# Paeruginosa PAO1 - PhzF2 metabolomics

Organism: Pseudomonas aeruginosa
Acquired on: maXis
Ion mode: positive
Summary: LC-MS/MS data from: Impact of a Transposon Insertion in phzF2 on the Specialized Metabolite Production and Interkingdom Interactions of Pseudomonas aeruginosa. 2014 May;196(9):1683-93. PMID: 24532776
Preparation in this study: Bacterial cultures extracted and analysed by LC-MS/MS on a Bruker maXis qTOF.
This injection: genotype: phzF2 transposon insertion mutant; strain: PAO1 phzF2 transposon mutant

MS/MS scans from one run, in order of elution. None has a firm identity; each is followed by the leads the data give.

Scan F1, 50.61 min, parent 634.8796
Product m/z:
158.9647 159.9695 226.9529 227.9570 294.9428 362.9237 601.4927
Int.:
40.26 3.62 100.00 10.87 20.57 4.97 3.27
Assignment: Likely inorganic or metal-containing ion.

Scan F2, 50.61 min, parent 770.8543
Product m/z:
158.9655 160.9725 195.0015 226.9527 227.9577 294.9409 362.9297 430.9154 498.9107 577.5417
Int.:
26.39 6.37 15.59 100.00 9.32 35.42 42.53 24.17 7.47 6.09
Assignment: Likely salt cluster ion: C11H7O18F6Na10+. This scan alone may not settle the call.

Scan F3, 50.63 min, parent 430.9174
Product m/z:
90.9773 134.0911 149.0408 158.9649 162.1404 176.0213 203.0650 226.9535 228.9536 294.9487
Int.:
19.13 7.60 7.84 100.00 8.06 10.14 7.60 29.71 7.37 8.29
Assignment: Likely inorganic or metal-containing ion. This scan alone may not settle the call.

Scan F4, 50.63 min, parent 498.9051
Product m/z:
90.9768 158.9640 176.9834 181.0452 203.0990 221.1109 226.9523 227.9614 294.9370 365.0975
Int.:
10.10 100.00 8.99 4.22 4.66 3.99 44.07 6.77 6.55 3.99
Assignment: Likely inorganic or metal-containing ion.

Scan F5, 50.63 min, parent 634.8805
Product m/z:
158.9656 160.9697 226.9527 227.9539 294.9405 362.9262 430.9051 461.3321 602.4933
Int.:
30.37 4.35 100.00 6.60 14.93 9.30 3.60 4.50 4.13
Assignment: Likely inorganic or metal-containing ion.

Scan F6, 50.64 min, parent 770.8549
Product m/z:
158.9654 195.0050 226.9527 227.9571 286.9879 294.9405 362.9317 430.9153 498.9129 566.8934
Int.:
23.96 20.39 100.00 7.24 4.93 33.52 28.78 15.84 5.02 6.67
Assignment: Likely salt cluster ion: C11H7O18F6Na10+. This scan alone may not settle the call.

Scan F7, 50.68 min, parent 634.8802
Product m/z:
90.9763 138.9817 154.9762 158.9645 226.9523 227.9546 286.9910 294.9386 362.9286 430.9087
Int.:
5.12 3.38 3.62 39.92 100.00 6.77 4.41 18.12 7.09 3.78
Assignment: Likely inorganic or metal-containing ion.

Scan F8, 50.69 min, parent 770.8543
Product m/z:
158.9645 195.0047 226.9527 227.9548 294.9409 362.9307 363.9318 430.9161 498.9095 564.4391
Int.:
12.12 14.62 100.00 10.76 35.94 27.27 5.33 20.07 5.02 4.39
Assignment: Likely salt cluster ion: C11H7O18F6Na10+. This scan alone may not settle the call.

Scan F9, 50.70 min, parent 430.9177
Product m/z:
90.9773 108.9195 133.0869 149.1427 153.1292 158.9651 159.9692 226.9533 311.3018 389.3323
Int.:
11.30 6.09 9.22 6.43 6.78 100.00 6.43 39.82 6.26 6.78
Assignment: Likely inorganic or metal-containing ion. This scan alone may not settle the call.

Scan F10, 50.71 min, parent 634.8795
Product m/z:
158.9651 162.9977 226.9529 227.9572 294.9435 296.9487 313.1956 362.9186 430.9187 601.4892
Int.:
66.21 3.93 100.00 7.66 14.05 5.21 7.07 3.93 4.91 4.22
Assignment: Likely inorganic or metal-containing ion.

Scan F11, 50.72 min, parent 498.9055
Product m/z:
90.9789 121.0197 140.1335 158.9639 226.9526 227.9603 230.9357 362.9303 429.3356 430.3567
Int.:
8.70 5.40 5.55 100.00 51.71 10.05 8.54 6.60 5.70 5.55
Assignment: Likely inorganic or metal-containing ion.

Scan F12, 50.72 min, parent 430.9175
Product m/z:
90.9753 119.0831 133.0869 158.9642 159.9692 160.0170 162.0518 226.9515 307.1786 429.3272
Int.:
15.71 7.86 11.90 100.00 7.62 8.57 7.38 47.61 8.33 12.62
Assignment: Likely inorganic or metal-containing ion. This scan alone may not settle the call.

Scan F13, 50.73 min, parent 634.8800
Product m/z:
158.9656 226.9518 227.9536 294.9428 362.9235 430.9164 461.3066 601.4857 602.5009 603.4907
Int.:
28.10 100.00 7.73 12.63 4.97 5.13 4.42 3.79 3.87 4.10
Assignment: Likely inorganic or metal-containing ion.

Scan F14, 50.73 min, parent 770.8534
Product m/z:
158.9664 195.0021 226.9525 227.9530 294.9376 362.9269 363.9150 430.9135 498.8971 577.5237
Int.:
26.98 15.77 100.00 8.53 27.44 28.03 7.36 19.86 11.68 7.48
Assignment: Likely salt cluster ion: C11H7O18F6Na10+. This scan alone may not settle the call.

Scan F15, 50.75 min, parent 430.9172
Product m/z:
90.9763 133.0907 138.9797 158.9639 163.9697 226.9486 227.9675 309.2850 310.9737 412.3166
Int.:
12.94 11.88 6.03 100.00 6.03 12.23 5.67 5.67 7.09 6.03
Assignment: Likely inorganic or metal-containing ion. This scan alone may not settle the call.

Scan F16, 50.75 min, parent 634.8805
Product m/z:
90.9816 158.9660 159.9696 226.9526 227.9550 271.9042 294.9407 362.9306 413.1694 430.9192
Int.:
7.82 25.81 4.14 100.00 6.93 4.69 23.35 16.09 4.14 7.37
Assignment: Likely inorganic or metal-containing ion.

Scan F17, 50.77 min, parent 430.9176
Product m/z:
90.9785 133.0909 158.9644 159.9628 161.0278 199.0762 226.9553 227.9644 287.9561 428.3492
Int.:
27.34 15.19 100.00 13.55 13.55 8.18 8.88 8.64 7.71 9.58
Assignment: Likely inorganic or metal-containing ion. This scan alone may not settle the call.

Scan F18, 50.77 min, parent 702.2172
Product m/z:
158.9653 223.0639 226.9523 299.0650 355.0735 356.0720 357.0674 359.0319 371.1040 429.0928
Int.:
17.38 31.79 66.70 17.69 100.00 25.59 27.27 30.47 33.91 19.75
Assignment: Likely siloxane background ion.

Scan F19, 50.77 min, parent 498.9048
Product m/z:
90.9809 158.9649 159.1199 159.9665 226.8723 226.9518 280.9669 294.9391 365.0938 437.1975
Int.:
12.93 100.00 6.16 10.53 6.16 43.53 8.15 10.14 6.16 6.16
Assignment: Likely inorganic or metal-containing ion.

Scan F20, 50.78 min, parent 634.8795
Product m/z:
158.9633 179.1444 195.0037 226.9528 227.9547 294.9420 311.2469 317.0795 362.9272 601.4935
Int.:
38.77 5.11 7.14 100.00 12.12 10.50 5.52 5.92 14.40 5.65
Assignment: Likely inorganic or metal-containing ion. This scan alone may not settle the call.

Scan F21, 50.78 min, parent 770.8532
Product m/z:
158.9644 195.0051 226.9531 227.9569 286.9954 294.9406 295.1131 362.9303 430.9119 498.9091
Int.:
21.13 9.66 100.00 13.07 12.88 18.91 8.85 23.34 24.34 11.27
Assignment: Likely salt cluster ion: C11H7O18F6Na10+. This scan alone may not settle the call.

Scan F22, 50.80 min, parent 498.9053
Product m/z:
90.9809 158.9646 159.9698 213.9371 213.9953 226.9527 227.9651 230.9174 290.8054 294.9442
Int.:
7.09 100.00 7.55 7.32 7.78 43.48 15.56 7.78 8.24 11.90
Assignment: Likely inorganic or metal-containing ion. This scan alone may not settle the call.

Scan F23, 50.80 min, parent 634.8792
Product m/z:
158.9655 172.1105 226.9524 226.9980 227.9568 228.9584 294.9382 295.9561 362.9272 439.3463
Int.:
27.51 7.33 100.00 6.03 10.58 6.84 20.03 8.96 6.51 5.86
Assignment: Likely inorganic or metal-containing ion. This scan alone may not settle the call.

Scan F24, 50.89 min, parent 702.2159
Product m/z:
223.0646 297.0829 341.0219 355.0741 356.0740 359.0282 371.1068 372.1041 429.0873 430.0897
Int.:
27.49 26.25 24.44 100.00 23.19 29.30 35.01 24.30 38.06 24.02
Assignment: Likely siloxane background ion.

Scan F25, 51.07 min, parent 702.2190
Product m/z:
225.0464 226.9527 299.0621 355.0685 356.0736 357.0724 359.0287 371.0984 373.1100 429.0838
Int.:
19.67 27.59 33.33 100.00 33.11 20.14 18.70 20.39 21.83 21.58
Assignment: Likely siloxane background ion. This scan alone may not settle the call.

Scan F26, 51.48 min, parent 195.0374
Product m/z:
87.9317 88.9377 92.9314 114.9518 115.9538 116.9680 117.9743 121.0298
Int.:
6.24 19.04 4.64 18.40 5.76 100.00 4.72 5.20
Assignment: Likely inorganic or metal-containing ion.

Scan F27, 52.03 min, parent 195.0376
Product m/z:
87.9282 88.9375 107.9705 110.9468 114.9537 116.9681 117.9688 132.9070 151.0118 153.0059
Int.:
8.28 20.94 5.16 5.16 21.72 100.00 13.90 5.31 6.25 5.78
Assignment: Likely inorganic or metal-containing ion.

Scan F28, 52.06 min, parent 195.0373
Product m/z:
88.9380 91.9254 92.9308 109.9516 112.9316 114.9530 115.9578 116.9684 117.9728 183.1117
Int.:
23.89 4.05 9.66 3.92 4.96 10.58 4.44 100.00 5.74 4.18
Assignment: Likely inorganic or metal-containing ion.

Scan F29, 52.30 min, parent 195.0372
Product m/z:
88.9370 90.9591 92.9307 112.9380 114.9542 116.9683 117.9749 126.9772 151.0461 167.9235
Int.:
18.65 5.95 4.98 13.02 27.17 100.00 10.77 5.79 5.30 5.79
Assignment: Likely inorganic or metal-containing ion.

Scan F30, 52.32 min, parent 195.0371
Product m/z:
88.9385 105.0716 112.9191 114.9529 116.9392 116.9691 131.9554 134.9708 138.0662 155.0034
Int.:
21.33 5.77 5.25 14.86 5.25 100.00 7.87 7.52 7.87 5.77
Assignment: Likely inorganic or metal-containing ion.
